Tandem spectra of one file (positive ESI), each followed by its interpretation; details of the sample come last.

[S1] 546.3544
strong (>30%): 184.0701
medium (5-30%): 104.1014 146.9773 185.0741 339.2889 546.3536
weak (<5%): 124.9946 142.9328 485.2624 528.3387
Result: Best ion formula, uncertain: C28H53NO7P+. Retention 5.9 min.

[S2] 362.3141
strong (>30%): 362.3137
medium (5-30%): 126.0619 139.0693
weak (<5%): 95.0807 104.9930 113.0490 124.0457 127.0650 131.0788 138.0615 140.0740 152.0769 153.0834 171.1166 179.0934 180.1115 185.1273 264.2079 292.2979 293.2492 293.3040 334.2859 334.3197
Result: Neutral losses: CO to 334.3197. Best ion formula, uncertain: C20H41N3NaO+. This ion alone may not settle the call. Retention 6.3 min.

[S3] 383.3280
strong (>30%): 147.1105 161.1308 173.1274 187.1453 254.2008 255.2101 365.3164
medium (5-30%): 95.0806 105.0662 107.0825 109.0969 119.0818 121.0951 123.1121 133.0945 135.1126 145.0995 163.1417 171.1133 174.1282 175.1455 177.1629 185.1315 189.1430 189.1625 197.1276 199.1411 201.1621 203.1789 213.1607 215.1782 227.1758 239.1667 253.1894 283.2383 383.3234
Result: Neutral losses: H2O to 365.3164. Best ion formula, uncertain: C27H43O+. This scan alone may not settle the call. Much of the strong signal is not assigned to this ion. Retention 6.5 min.

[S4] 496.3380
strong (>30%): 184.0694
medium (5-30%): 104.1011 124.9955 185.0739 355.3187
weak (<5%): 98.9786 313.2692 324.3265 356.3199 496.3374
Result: Neutral losses: C2H8NO4P to 355.3187. The ion is C24H51NO7P+. This scan alone may not settle the call. Retention 6.6 min.

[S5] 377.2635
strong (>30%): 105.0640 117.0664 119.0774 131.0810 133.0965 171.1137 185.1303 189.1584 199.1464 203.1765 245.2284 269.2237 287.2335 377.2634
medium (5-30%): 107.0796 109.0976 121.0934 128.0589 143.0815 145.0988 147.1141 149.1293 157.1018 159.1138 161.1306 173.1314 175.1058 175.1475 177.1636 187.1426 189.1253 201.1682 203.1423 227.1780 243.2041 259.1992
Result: A weak lead: MG 18:2, C21H38O4, [M+Na]+. This ion alone may not settle the call. Retention 6.8 min.

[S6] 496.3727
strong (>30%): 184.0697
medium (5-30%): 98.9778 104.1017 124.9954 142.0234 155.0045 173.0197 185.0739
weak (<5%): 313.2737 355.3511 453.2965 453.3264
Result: Best ion formula, uncertain: C25H55NO6P+. This scan alone may not settle the call. Much of the strong signal is not assigned to this ion. Retention 7.0 min.

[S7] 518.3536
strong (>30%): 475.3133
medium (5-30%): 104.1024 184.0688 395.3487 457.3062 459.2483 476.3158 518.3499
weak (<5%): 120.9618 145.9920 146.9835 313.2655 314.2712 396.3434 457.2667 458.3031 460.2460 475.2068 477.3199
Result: Likely the lipid LPE O-20:0 (C25H54NO6P, [M+Na]+). Retention 7.0 min.

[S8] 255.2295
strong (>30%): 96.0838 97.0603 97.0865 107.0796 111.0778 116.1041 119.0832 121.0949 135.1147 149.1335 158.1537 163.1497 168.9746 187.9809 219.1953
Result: Best ion formula, uncertain: C16H31O2+. This scan alone may not settle the call. Much of the strong signal is not assigned to this ion. Retention 7.1 min.

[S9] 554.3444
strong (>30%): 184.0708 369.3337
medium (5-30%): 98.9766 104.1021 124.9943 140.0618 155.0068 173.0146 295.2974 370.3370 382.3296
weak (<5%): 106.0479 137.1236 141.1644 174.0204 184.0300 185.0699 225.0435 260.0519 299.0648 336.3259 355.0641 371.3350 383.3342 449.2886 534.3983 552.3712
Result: Fragment formulas: 449.2886 C26H41O6+, 382.3296 C23H44NO3+, 369.3337 C23H45O3+, 336.3259 C22H42NO+, 295.2974 C20H39O+. Likely the lipid LPS 20:0 (C26H52NO9P, [M+H]+). Retention 7.1 min.

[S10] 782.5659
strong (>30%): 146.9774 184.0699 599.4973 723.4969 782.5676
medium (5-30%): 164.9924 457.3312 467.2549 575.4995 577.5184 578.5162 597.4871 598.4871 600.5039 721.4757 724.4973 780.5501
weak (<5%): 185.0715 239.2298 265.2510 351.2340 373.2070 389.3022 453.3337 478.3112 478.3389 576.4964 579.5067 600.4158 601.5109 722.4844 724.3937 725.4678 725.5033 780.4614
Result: Neutral losses: C3H9N to 723.4969. The ion is C42H82NNaO8P+. Retention 7.1 min.

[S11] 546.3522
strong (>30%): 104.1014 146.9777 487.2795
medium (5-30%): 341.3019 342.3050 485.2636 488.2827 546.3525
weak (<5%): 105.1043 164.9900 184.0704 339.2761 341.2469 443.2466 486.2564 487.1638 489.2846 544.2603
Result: Neutral losses: C3H9N to 487.2795. Peaks explained: 487.2795 C23H45NaO7P+, 341.3019 C21H41O3+. Likely the lipid LPC 18:0 (C26H54NO7P, [M+Na]+). Retention 7.1 min.

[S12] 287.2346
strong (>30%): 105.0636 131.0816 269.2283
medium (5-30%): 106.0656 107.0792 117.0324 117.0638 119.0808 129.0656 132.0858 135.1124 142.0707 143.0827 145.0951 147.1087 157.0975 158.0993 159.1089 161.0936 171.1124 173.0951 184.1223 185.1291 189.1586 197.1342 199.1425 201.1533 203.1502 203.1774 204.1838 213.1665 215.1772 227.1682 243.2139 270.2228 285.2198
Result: Best ion formula, uncertain: C20H31O+. This scan alone may not settle the call. Much of the strong signal is not assigned to this ion. Retention 7.2 min.

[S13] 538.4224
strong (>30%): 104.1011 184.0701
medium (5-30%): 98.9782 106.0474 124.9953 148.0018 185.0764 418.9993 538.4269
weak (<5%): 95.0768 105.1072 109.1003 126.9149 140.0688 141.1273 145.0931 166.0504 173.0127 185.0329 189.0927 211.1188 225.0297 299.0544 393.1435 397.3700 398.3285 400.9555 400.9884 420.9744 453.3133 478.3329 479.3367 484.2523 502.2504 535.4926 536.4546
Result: Best ion formula, uncertain: C28H61NO6P+. Much of the strong signal is not assigned to this ion. Retention 7.3 min.

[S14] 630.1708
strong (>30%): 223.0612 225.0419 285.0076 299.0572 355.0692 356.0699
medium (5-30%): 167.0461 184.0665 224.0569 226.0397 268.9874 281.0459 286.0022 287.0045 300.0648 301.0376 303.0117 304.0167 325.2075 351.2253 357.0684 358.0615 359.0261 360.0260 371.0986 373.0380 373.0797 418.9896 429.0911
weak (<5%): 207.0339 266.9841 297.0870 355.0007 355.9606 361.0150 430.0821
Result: Reads as siloxane background ion. Retention 7.4 min.

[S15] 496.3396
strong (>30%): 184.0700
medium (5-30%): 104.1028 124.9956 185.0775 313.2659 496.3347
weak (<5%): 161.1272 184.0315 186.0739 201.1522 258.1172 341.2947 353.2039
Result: The ion is C24H51NO7P+. This ion alone may not settle the call. Retention 7.5 min.

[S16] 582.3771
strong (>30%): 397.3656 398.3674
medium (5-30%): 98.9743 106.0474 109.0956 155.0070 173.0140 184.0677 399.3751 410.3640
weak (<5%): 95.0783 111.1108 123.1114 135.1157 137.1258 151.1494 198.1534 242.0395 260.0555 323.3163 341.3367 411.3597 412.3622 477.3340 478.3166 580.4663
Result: Main product ions: 410.3640 C25H48NO3+, 397.3656 C25H49O3+. A weak lead: LPS 22:0, C28H56NO9P, [M+H]+. Retention 7.9 min.

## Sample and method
Source given for the study: animalia
Instrument: maXis
Preparation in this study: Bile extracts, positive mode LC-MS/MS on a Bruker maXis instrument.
Method: positive mode LC-MS/MS, maXis
Material: bile
Title: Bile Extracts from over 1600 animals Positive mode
